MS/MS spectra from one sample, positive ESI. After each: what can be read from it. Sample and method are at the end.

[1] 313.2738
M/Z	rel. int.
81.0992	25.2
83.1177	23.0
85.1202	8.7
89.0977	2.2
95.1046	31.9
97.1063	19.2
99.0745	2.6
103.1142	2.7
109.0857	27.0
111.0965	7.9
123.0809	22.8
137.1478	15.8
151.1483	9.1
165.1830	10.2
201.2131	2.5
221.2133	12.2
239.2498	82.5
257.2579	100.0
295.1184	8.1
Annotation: Ion formula C19H37O3+; adduct and structure open. A better scan would help confirm this. tR 1397 s.

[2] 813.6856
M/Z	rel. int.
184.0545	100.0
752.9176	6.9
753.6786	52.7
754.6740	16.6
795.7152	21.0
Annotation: Tentative composition C47H94N2O6P+. A better scan would help confirm this. Much of the strong signal is not assigned to this ion. tR 1413 s.

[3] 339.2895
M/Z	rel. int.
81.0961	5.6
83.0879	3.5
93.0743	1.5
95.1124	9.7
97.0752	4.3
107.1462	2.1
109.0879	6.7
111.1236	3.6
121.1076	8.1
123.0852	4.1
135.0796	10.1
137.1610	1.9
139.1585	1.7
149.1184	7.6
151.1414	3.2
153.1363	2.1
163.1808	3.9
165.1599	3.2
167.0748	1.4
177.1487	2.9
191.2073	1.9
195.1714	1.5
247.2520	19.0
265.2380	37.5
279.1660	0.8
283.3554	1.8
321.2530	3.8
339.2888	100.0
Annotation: Tentative composition C21H39O3+. A better scan would help confirm this. tR 1406 s.

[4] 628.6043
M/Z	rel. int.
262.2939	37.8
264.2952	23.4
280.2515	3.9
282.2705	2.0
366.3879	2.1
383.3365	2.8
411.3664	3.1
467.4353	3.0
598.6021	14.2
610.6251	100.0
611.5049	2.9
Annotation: Ion formula C42H78NO2+; adduct and structure open. A better scan would help confirm this. Much of the strong signal is not assigned to this ion. tR 1418 s.

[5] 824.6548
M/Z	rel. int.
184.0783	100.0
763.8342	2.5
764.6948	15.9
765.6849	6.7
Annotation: Tentative composition C48H91NO7P+. A better scan would help confirm this. Much of the strong signal is not assigned to this ion. tR 1375 s.

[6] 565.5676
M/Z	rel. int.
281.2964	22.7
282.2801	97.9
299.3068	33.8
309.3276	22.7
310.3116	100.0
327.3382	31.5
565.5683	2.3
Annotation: [M+H]+ of C36H72N2O2; probably N-[2-(hexadecanoylamino)ethyl]octadecanamide, CCCCCCCCCCCCCCCCCC(=O)NCCNC(=O)CCCCCCCCCCCCCCC or a near isomer. tR 1370 s.
Structure candidates for C36H72N2O2 [M+H]+, most likely first: N-[2-(hexadecanoylamino)ethyl]octadecanamide, CCCCCCCCCCCCCCCCCC(=O)NCCNC(=O)CCCCCCCCCCCCCCC, p=73%; none of these, p=27%
Peak assignments: 281.2964 C18H37N2+; 282.2801 C18H36NO+; 299.3068 C18H39N2O+; 309.3276 C20H41N2+; 310.3116 C20H40NO+; 327.3382 C20H43N2O+; 565.5683 precursor

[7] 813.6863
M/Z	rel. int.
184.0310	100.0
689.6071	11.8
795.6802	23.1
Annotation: A weak lead: SM 42:2;O2, C47H93N2O6P, [M+H]+. A better scan would help confirm this. tR 1378 s.

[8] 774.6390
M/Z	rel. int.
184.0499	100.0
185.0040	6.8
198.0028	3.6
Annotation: Tentative composition C44H89NO7P+. tR 1372 s.

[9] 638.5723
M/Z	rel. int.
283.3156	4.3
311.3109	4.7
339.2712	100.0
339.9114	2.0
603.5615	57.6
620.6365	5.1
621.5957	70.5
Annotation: Tentative composition C39H76NO5+. A better scan would help confirm this. tR 1400 s.

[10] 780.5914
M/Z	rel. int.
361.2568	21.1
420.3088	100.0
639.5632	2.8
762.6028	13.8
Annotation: Tentative composition C45H83NO7P+. A better scan would help confirm this. tR 1384 s.

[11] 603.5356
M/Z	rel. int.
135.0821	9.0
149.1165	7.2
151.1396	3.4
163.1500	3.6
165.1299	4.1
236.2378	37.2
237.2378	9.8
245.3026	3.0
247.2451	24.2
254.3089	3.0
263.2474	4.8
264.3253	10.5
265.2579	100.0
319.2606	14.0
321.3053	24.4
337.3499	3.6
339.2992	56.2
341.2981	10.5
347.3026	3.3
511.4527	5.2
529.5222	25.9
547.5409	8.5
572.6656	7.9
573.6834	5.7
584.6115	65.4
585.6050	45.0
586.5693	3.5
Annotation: Tentative composition C39H71O4+. tR 1409 s.

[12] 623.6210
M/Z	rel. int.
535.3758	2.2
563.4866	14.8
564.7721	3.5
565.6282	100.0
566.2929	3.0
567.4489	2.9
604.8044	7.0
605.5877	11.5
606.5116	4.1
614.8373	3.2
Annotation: Likely inorganic or metal-containing ion. A better scan would help confirm this. tR 1370 s.

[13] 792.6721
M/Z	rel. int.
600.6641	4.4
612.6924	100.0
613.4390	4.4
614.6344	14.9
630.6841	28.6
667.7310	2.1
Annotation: Tentative composition C48H90NO7+. A better scan would help confirm this. Much of the strong signal is not assigned to this ion. tR 1407 s.

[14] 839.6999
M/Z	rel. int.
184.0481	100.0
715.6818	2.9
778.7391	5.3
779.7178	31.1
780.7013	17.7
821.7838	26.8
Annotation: Tentative composition C49H96N2O6P+. A better scan would help confirm this. tR 1398 s.

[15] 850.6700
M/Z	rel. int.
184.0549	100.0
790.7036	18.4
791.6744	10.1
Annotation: Tentative composition C50H93NO7P+. A better scan would help confirm this. Much of the strong signal is not assigned to this ion. tR 1381 s.

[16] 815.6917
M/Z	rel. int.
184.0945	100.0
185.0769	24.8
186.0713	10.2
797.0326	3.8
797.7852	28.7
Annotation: Tentative composition C47H94N2O6P+. What was isolated is the M+2 isotope of that ion. tR 1404 s.

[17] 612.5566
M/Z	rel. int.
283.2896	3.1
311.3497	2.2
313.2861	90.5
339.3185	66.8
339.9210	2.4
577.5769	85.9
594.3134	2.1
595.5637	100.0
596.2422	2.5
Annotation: Tentative composition C37H74NO5+. A better scan would help confirm this. Much of the strong signal is not assigned to this ion. tR 1397 s.

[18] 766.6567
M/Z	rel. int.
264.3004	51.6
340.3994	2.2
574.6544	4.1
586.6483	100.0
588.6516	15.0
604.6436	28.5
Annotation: Ion formula C46H88NO7+; adduct and structure open. A better scan would help confirm this. tR 1412 s.

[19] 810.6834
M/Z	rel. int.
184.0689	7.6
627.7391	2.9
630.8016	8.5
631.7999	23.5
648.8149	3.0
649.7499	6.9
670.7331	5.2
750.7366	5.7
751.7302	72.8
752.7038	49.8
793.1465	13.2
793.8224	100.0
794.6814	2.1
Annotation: Ion formula C48H92NO8+; adduct and structure open. A better scan would help confirm this. Much of the strong signal is not assigned to this ion. tR 1409 s.

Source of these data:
Organism or sample type: Homo sapiens
Mass spectrometer: LTQ Velos ETD
Run details: material: blood plasma; method: LC-MS/MS lipidomics positive mode; clinical group: reference population, no known metabolic disease
Study: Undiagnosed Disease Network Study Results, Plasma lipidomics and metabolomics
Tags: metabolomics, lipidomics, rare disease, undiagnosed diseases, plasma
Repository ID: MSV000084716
